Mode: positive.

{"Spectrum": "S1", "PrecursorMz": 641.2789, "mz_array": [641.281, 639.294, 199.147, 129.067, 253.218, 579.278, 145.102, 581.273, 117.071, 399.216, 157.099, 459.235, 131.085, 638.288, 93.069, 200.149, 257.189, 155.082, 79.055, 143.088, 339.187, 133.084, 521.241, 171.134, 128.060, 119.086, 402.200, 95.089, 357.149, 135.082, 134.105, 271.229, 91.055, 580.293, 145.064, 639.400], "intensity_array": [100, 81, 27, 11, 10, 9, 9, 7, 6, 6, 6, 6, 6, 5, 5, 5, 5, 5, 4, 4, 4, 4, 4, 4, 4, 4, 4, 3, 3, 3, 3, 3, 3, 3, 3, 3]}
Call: Small ions: 131.085 C10H11+, 93.069 C7H9+, 79.055 C6H7+. No confident formula. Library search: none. Observed at 4.1 min.

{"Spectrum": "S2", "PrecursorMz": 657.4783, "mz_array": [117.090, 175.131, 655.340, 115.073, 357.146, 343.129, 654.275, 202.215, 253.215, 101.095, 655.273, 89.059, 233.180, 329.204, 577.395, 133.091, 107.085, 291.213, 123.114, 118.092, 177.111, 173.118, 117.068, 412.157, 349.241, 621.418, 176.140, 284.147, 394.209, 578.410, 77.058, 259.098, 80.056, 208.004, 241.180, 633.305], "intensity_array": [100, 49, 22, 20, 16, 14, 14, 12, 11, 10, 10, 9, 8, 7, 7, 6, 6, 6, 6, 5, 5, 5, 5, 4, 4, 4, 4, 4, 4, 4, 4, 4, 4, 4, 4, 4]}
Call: Ion formula probably C33H69O12+. This scan alone may not settle the call. Observed at 4.1 min.

{"Spectrum": "S3", "PrecursorMz": 497.2347, "mz_array": [497.235, 495.257, 437.212, 171.138, 435.233, 119.084, 377.194, 175.147, 105.069, 438.213, 91.052, 494.242, 89.059, 81.070, 147.114, 230.211, 317.174, 133.098, 436.234, 79.054, 137.097, 131.084, 315.189, 375.227, 283.177, 123.116, 165.090, 315.160, 117.066, 199.144, 87.044, 215.137, 448.157, 120.087, 233.184, 241.187], "intensity_array": [100, 33, 15, 13, 9, 7, 5, 5, 4, 4, 4, 3, 3, 3, 3, 3, 3, 3, 3, 3, 2, 2, 2, 2, 2, 2, 2, 2, 2, 2, 2, 1, 1, 1, 1, 1], "ann": ["C23H38NaO10+ (precursor)", "", "C21H34NaO8+", "C10H19O2+", "C22H36NaO7+", "C9H11+", "C21H29O6+", "C13H19+", "C8H9+", "", "", "", "C4H9O2+", "C6H9+", "", "", "", "", "", "C6H7+", "", "C10H11+", "", "", "", "C9H15+", "C10H13O2+", "", "", "", "C4H7O2+", "", "", "", "", ""]}
Call: Ion formula probably C23H38NaO10+. Another ion of the same compound would help confirm this. (p = 0.67). Observed at 4.1 min.

{"Spectrum": "S4", "PrecursorMz": 272.2581, "mz_array": [254.247, 272.256, 255.252, 100.076, 212.198, 88.075, 86.059, 161.110, 268.204, 253.190, 230.244, 202.226, 143.081, 256.256, 151.111, 196.101, 157.111, 139.071, 192.973, 133.097, 211.142, 232.140, 216.836, 255.202, 256.909, 168.090, 197.151], "intensity_array": [100, 58, 17, 9, 6, 5, 5, 5, 4, 4, 4, 3, 3, 3, 3, 3, 3, 3, 3, 3, 3, 3, 2, 2, 2, 2, 2], "ann": ["C16H32NO+", "C16H34NO2+ (precursor)", "", "C5H10NO+", "", "C4H10NO+", "C4H8NO+", "", "", "", "", "", "", "", "", "", "", "", "", "", "", "", "", "", "", "", ""]}
Call: C16H34NO2+; most likely C16H33NO2 as [M+H]+. No structure assigned. This scan alone may not settle the call. (p = 0.86). Observed at 4.1 min.

{"Spectrum": "S5", "PrecursorMz": 244.2265, "mz_array": [244.227, 202.216, 226.215, 123.115, 184.204, 81.069, 203.220, 86.057, 202.093], "intensity_array": [100, 98, 14, 11, 7, 7, 5, 3, 2], "ann": ["C14H30NO2+ (precursor)", "C12H28NO+", "C14H28NO+", "C9H15+", "", "C6H9+", "", "", ""]}
Call: C14H30NO2+; most likely C14H29NO2 as [M+H]+. No structure assigned. This scan alone may not settle the call. (p = 0.88). Observed at 4.1 min.

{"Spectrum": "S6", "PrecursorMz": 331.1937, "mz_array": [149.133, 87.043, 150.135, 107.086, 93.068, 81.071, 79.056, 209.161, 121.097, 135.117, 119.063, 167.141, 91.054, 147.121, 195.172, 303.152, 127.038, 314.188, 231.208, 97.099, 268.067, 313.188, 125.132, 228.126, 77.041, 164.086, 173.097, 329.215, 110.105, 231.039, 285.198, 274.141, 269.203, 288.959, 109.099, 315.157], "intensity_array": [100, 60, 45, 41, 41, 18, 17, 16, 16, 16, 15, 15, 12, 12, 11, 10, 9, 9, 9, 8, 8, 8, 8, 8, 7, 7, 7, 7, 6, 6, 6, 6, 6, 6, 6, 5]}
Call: Small ions: 125.132 C9H17+, 107.086 C8H11+, 91.054 C7H7+, 87.043 C4H7O2+. No confident formula. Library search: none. Observed at 4.1 min.

{"Spectrum": "S7", "PrecursorMz": 495.2563, "mz_array": [495.256, 175.147, 435.235, 493.244, 437.215, 119.084, 133.101, 171.138, 446.149, 81.068, 177.110, 375.214, 447.151, 120.090, 91.053, 105.067, 159.113, 233.189, 117.070, 93.070, 133.085, 215.179, 135.117, 433.218, 111.084, 89.059, 95.084, 176.150, 131.081, 377.191, 393.180, 145.098, 121.099, 147.117, 316.195, 195.004], "intensity_array": [100, 18, 12, 10, 7, 7, 5, 5, 5, 4, 4, 4, 3, 3, 3, 3, 3, 3, 3, 3, 3, 3, 3, 3, 3, 3, 3, 3, 3, 3, 2, 2, 2, 2, 2, 2], "ann": ["C24H40NaO9+ (precursor)", "C13H19+", "", "", "", "C9H11+", "C10H13+", "C10H19O2+", "", "", "", "", "", "", "C7H7+", "", "", "C16H25O+", "C9H9+", "C7H9+", "C6H13O3+", "C16H23+", "C10H15+", "", "", "C4H9O2+", "C7H11+", "", "", "C19H30NaO6+", "", "", "", "C11H15+", "", ""]}
Call: Ion formula probably C24H40NaO9+. This scan alone may not settle the call. (p = 0.77). Observed at 4.1 min.

{"Spectrum": "S8", "PrecursorMz": 327.2162, "mz_array": [189.164, 149.132, 133.101, 93.070, 123.116, 109.101, 107.085, 207.171, 81.070, 95.049, 79.053, 147.115, 97.101, 83.083, 105.071, 135.084, 325.165, 167.145, 119.089, 177.161, 197.118, 265.192, 310.294, 125.093, 190.167, 223.200, 95.083, 85.064, 99.080, 80.057, 121.099, 113.096, 143.082, 94.073, 145.016, 211.127], "intensity_array": [100, 83, 51, 50, 36, 29, 27, 25, 23, 19, 17, 17, 15, 14, 14, 12, 12, 12, 11, 11, 10, 9, 9, 9, 9, 9, 8, 8, 8, 8, 8, 7, 7, 7, 7, 7], "ann": ["", "C11H17+", "C10H13+", "", "C9H15+", "C8H13+", "C8H11+", "", "C6H9+", "C6H7O+", "", "C11H15+", "C7H13+", "", "", "", "", "", "", "", "", "", "", "", "", "", "", "C5H9O+", "C6H11O+", "", "", "C7H13O+", "", "", "", ""]}
Call: Ion formula probably C18H31O5+. This scan alone may not settle the call. (p = 0.79). Observed at 4.2 min.

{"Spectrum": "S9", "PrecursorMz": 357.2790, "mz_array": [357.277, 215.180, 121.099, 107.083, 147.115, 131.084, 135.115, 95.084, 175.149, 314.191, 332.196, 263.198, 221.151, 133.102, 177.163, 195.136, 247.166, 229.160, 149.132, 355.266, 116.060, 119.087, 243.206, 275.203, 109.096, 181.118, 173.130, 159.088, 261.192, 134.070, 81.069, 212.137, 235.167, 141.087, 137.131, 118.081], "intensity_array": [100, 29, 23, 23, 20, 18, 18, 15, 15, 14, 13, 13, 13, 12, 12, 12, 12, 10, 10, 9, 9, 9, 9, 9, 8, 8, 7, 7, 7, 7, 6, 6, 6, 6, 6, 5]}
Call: Ion formula C24H37O2+; adduct and structure open. Observed at 4.2 min.

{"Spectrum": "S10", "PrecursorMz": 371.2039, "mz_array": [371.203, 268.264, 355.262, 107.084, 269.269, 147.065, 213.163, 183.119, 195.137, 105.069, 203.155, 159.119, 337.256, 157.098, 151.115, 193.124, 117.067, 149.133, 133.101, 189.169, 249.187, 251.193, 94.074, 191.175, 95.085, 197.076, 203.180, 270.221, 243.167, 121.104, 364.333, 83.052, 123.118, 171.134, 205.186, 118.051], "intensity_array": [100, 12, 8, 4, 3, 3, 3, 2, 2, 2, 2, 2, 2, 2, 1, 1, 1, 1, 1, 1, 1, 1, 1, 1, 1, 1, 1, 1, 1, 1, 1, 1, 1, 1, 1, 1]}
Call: Ion formula probably C17H32NaO7+. Another ion of the same compound would help confirm this. Observed at 4.2 min.

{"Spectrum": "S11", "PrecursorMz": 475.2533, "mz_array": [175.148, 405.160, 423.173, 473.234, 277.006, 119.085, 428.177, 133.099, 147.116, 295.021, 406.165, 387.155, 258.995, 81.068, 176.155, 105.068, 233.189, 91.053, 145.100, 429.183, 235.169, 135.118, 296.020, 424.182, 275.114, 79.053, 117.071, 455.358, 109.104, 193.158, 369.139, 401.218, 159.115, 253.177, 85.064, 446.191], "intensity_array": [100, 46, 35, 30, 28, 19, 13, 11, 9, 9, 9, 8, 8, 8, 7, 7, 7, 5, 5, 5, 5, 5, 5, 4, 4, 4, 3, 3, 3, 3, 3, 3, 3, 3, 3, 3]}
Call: Ion formula probably C23H39O10+. Another ion of the same compound would help confirm this. Observed at 4.2 min.

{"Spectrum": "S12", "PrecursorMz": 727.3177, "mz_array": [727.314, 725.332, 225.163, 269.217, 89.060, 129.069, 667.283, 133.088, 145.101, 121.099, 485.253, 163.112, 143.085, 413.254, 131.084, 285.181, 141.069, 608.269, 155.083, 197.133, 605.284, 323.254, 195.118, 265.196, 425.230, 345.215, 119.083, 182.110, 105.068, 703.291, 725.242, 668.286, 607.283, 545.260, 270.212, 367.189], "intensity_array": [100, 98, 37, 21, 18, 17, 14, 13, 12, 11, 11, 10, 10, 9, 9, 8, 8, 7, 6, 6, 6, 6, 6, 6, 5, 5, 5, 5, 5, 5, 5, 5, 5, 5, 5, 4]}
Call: Small ions: 163.112 C11H15O+, 145.101 C11H13+, 143.085 C11H11+, 141.069 C11H9+, 131.084 C10H11+, 129.069 C10H9+, 89.060 C4H9O2+. Often a marker: 89.060 (polyethylene glycol unit); isomers are possible. No confident formula. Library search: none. Observed at 4.2 min.

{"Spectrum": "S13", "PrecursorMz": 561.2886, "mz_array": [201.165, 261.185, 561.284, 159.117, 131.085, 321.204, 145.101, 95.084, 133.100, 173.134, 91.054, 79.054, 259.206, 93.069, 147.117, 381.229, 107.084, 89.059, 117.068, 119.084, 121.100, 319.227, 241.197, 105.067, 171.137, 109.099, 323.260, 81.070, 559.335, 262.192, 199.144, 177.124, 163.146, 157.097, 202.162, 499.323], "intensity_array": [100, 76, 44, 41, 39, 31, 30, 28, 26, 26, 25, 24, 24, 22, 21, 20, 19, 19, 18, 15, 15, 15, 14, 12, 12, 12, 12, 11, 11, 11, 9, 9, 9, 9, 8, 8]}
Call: Small ions: 171.137 C10H19O2+, 157.097 C7H13N2O2+, 147.117 C11H15+, 145.101 C11H13+, 133.100 C10H13+, 131.085 C10H11+, 121.100 C9H13+, 119.084 C9H11+, 107.084 C8H11+, 93.069 C7H9+, 91.054 C7H7+, 89.059 C4H9O2+, 81.070 C6H9+, 79.054 C6H7+. Often a marker: 91.054 (benzyl or tropylium), 89.059 (polyethylene glycol unit); isomers are possible. No confident formula. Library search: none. Observed at 4.2 min.

{"Spectrum": "S14", "PrecursorMz": 415.2301, "mz_array": [175.147, 415.232, 119.085, 81.068, 413.305, 215.178, 95.083, 293.213, 233.189, 91.053, 133.099, 107.084, 353.230, 109.102, 79.053, 176.153, 147.116, 105.069, 161.130, 185.030, 121.102, 145.102, 151.113, 89.058, 413.248, 120.086, 191.180, 294.210, 235.166, 127.076, 148.119, 117.069, 397.305, 133.064, 113.058, 354.232], "intensity_array": [100, 64, 61, 37, 35, 32, 25, 24, 23, 21, 21, 18, 16, 15, 15, 15, 14, 13, 13, 12, 12, 11, 10, 10, 10, 10, 10, 10, 9, 9, 9, 9, 9, 9, 8, 8], "ann": ["C13H19+", "C21H35O8+ (precursor)", "C9H11+", "", "", "C16H23+", "", "", "C16H25O+", "C7H7+", "", "", "C20H33O5+", "", "C6H7+", "", "C11H15+", "C8H9+", "", "", "", "", "", "", "", "", "", "", "", "", "", "C9H9+", "", "C9H9O+", "", ""]}
Call: Ion formula probably C21H35O8+. This scan alone may not settle the call. (p = 0.70). Observed at 4.2 min.

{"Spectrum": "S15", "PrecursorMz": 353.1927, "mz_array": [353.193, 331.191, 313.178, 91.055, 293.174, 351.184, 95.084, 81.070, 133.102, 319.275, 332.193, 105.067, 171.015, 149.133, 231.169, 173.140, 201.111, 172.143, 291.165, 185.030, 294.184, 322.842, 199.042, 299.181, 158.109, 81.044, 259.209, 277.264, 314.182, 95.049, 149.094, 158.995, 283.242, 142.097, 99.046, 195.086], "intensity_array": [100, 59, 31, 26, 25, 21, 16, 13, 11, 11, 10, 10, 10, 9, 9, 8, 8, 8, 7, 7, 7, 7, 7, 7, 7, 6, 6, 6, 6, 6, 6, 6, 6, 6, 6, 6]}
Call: Ion formula probably C17H30NaO6+. This scan alone may not settle the call. Observed at 4.2 min.

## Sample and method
Sample origin: Homo sapiens
Mass spectrometer: maXis
Sample: method: maXis QTOF LC-MS
Project: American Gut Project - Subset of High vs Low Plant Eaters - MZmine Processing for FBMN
